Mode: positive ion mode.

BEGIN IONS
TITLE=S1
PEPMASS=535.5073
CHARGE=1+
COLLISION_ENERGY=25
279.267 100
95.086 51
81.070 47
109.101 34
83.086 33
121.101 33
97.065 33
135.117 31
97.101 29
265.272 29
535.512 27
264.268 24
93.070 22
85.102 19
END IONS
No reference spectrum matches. Formula: undetermined. Low-mass fragments fit 135.117 C10H15+, 121.101 C9H13+, 109.101 C8H13+, 97.101 C7H13+, 97.065 C6H9O+, 95.086 C7H11+, 93.070 C7H9+, 85.102 C6H13+, 83.086 C6H11+, 81.070 C6H9+. RT 11.4 min.

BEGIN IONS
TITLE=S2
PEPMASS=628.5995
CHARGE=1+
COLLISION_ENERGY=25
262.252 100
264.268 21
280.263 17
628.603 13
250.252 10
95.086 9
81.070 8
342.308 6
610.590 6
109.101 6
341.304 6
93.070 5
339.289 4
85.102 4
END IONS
Tentatively the lipid Cer 42:3;O2 (C42H79NO3, [M+H-H2O]+). (p = 0.59). RT 11.4 min.
Annotated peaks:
  81.070: C6H9+
  85.102: C6H13+
  93.070: C7H9+
  95.086: C7H11+
  109.101: C8H13+
  250.252: C17H32N+
  262.252: C18H32N+
  264.268: C18H34N+
  280.263: C18H34NO+
  628.603: precursor

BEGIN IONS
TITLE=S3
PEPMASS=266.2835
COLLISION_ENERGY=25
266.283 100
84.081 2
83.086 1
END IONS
The ion is C18H36N+. (p = 1.00). RT 11.4 min.
Annotated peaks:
  83.086: C6H11+
  84.081: C5H10N+
  266.283: precursor

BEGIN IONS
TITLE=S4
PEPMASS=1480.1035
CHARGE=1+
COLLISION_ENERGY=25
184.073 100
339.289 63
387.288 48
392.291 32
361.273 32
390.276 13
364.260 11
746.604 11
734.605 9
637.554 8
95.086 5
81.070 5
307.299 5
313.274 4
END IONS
Ion formula probably C84H157N2O14P2+. Another ion of the same compound would help confirm this. (p = 0.54). RT 11.5 min.
Annotated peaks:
  81.070: C6H9+
  95.086: C7H11+
  184.073: C5H15NO4P+
  307.299: C21H39O+
  313.274: C19H37O3+
  339.289: C21H39O3+
  364.260: C22H36O4+•
  390.276: C20H41NO4P+
  392.291: C24H40O4+•

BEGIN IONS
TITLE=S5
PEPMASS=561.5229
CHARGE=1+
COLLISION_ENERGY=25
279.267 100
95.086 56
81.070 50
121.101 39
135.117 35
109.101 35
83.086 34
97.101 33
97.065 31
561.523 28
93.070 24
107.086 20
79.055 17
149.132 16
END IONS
Likely formula C37H68O3 ([M+H]+, ion C37H69O3+). (p = 0.80). RT 11.5 min.
Annotated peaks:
  79.055: C6H7+
  81.070: C6H9+
  83.086: C6H11+
  93.070: C7H9+
  95.086: C7H11+
  97.065: C6H9O+
  97.101: C7H13+
  107.086: C8H11+
  109.101: C8H13+
  121.101: C9H13+
  135.117: C10H15+
  149.132: C11H17+
  279.267: C19H35O+
  561.523: precursor

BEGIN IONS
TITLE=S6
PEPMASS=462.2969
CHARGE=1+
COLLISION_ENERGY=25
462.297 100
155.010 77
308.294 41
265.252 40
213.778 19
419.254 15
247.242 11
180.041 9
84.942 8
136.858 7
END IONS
Ion formula probably C23H45NO6P+. Another ion of the same compound would help confirm this. (p = 0.81). RT 11.5 min.
Annotated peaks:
  155.010: C3H8O5P+
  247.242: C18H31+
  265.252: C18H33O+
  308.294: C20H38NO+
  462.297: precursor

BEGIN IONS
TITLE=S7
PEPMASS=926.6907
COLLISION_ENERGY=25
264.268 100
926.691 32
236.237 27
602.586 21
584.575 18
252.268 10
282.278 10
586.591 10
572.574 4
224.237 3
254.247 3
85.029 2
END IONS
Tentatively the lipid Hex2Cer 40:2;O2 (C52H97NO13, [M+H-H2O]+). (p = 0.54). RT 11.6 min.
Annotated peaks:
  236.237: C16H30N+
  252.268: C17H34N+
  264.268: C18H34N+
  282.278: C18H36NO+
  584.575: C40H74NO+
  586.591: C40H76NO+
  602.586: C40H76NO2+
  926.691: precursor

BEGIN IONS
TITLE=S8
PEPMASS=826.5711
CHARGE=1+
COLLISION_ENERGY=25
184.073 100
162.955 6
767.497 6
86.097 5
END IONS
Likely the lipid PC 36:1 (C44H86NO8P, [M+K]+). Another ion of the same compound would help confirm this. (p = 0.87) The spectrum may be mixed. RT 11.6 min.
Annotated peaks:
  86.097: C5H12N+
  162.955: C2H5KO4P+
  767.497: C41H77KO8P+ (C3H9N lost)

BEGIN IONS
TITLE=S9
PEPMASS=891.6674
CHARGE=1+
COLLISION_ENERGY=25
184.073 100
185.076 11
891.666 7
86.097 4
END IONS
Likely the lipid PC 44:6 (C52H92NO8P, [M+H]+). What was isolated is the M+1 isotope of that ion. (p = 0.80). RT 11.7 min.

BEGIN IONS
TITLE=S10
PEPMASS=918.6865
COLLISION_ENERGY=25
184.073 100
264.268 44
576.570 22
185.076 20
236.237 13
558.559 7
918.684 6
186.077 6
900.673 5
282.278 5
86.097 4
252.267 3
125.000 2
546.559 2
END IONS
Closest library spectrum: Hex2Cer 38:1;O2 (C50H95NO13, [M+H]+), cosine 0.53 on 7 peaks; too weak to name it. Formula: undetermined. RT 11.7 min.

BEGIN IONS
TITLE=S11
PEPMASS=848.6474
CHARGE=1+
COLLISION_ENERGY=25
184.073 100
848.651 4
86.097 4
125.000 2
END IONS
Likely formula C50H90NO7P ([M+H]+, ion C50H91NO7P+). Likely class: Glycerophospholipids. This scan alone may not settle the call. (p = 0.86). RT 11.7 min.
Annotated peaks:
  184.073: C5H15NO4P+
  848.651: precursor

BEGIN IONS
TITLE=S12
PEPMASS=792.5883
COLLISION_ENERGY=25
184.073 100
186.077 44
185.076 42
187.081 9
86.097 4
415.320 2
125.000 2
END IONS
Likely formula C46H82NO7P ([M+H]+, ion C46H83NO7P+). Likely class: Glycerophospholipids. (p = 0.86) The spectrum may be mixed. RT 11.7 min.
Annotated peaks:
  86.097: C5H12N+
  184.073: C5H15NO4P+

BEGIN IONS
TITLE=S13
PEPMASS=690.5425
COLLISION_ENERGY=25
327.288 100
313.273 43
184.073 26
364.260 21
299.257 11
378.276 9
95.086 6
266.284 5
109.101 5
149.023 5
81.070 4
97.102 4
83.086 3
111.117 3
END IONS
The ion is C38H77NO7P+. RT 11.7 min.

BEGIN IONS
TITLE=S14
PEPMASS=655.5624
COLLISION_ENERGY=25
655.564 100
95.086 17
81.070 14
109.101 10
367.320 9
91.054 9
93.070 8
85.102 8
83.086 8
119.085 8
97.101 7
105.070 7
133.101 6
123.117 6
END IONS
Likely formula C43H76O5 ([M+H-H2O]+, ion C43H75O4+). Likely class: Glycerolipids. (p = 0.87). RT 11.8 min.
Annotated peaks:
  81.070: C6H9+
  83.086: C6H11+
  85.102: C6H13+
  91.054: C7H7+
  93.070: C7H9+
  95.086: C7H11+
  97.101: C7H13+
  105.070: C8H9+
  109.101: C8H13+
  119.085: C9H11+
  123.117: C9H15+
  133.101: C10H13+
  367.320: C23H43O3+
  655.564: precursor

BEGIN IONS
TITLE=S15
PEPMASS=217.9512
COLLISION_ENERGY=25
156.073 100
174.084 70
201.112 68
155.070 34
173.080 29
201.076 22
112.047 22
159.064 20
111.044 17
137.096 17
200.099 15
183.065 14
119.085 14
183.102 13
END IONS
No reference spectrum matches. Formula: undetermined. RT 11.8 min.

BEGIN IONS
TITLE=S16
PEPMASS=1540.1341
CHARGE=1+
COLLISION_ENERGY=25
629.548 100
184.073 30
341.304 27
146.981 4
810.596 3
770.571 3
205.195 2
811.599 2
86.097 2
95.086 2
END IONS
Ion formula probably C86H161N2O16P2+. Another ion of the same compound would help confirm this. Some main peaks are unassigned, so the spectrum may be mixed. RT 11.8 min.

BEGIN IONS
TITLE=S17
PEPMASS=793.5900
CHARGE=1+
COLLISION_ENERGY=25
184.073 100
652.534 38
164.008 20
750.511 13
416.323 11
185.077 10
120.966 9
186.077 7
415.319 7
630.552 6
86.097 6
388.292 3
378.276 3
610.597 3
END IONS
Tentatively the lipid PC O-38:6 (C46H82NO7P, [M+H]+). What was isolated is the M+1 isotope of that ion. (p = 0.69) The spectrum may be mixed. RT 11.8 min.

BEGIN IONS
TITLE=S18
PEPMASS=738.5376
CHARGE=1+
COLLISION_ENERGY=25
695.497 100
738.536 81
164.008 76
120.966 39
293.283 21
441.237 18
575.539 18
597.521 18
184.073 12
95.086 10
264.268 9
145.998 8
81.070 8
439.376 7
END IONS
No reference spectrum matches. Formula: undetermined. Losses from the precursor: C2H8NO4P to 597.521. Low-mass fragments fit 95.086 C7H11+, 81.070 C6H9+. RT 11.9 min.

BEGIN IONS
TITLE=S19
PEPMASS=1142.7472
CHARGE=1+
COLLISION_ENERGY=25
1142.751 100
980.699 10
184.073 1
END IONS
Tentatively CCCCCCCCCCCCCCCCCCC=CCCC=CC(O)C(COC1OC(CO)C(OC2OC(CO)C(OC3OC(CO)C(O)C(O)C3O)C(O)C2O)C(O)C1O)NC(=O)CCCCCCCCCCCCC or a related isomer (C59H109NO18, [M+Na]+). Another ion of the same compound would help confirm this. (p = 0.51). RT 11.9 min.
Annotated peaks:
  184.073: C10H11NNaO+
  1142.751: precursor

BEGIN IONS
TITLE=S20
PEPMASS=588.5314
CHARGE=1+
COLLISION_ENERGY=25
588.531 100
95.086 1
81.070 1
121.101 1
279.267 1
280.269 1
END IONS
Ion formula probably C36H71NNaO3+. (p = 0.52). RT 11.9 min.
Annotated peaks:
  81.070: C6H9+
  95.086: C7H11+
  121.101: C9H13+
  279.267: C17H36NaO+
  588.531: precursor

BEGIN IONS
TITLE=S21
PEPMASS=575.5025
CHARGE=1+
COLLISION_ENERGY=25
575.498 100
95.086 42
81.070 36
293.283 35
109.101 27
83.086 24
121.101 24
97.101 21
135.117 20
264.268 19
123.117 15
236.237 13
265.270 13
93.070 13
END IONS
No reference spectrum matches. Formula: undetermined. Low-mass fragments fit 135.117 C10H15+, 123.117 C9H15+, 121.101 C9H13+, 109.101 C8H13+, 97.101 C7H13+, 95.086 C7H11+, 93.070 C7H9+, 83.086 C6H11+, 81.070 C6H9+. The spectrum may be mixed. RT 11.9 min.

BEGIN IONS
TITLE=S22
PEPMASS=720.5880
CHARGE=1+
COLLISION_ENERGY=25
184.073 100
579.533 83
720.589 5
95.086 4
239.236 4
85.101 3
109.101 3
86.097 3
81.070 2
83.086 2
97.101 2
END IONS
Likely formula C40H82NO7P ([M+H]+, ion C40H83NO7P+). Likely class: Glycerophospholipids. (p = 0.82) The spectrum may be mixed. RT 11.9 min.
Annotated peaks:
  95.086: C7H11+
  184.073: C5H15NO4P+
  720.589: precursor

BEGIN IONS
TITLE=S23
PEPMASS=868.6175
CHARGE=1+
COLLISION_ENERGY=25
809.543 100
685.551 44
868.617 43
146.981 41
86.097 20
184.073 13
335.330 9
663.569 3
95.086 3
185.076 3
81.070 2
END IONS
The ion is C50H88NNaO7P+. Likely class: Glycerophospholipids. Another ion of the same compound would help confirm this. (p = 0.97). RT 11.9 min.
Annotated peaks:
  86.097: C5H12N+
  146.981: C2H5NaO4P+
  335.330: C23H43O+
  685.551: C38H79NaO6P+
  868.617: precursor

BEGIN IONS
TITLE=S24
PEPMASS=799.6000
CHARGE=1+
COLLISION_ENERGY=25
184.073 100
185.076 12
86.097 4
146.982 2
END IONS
Ion formula probably C45H85NO8P+. The spectrum may be mixed. RT 11.9 min.

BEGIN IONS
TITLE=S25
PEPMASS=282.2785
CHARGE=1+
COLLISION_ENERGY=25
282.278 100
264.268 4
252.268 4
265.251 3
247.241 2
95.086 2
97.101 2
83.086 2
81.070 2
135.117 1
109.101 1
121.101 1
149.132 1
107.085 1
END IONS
The ion is C18H36NO+. (p = 1.00). RT 12.0 min.
Annotated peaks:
  81.070: C6H9+
  83.086: C6H11+
  95.086: C7H11+
  97.101: C7H13+
  107.085: C8H11+
  109.101: C8H13+
  121.101: C9H13+
  135.117: C10H15+
  149.132: C11H17+
  252.268: C17H34N+ (CH2O lost)
  282.278: precursor

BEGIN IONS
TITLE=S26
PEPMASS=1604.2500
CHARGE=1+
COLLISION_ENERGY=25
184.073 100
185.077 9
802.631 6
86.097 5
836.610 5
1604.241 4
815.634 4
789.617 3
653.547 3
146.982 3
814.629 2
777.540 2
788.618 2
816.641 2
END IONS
Likely the lipid PC 37:1 (C45H88NO8P, [2M+H]+). Another ion of the same compound would help confirm this. (p = 0.86). RT 12.0 min.
Annotated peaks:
  86.097: C5H12N+
  184.073: C5H15NO4P+
  1604.241: precursor

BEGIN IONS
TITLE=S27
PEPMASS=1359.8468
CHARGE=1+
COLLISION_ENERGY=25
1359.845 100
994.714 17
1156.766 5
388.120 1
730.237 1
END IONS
Likely formula C68H124N2O23 ([M+Na]+, ion C68H124N2NaO23+). (p = 0.72). RT 12.0 min.

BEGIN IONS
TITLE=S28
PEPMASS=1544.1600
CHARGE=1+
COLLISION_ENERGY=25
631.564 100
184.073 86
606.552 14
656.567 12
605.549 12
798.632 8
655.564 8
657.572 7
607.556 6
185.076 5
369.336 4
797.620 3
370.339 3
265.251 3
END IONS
The ion is C86H165N2O16P2+. Another ion of the same compound would help confirm this. Some main peaks are unassigned, so the spectrum may be mixed. RT 12.0 min.

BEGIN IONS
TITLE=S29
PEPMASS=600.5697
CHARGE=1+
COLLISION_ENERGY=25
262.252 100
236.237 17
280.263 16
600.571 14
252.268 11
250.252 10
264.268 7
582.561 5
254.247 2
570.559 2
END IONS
Likely the lipid Cer 40:3;O2 (C40H75NO3, [M+H-H2O]+). (p = 0.74). RT 12.0 min.
Annotated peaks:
  236.237: C16H30N+
  250.252: C17H32N+
  252.268: C17H34N+
  262.252: C18H32N+
  264.268: C18H34N+
  280.263: C18H34NO+
  582.561: C40H72NO+ (H2O lost)
  600.571: precursor

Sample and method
Organism or sample type: Homo sapiens
MS platform: ABI Sciex 6600 TripleTOF
Run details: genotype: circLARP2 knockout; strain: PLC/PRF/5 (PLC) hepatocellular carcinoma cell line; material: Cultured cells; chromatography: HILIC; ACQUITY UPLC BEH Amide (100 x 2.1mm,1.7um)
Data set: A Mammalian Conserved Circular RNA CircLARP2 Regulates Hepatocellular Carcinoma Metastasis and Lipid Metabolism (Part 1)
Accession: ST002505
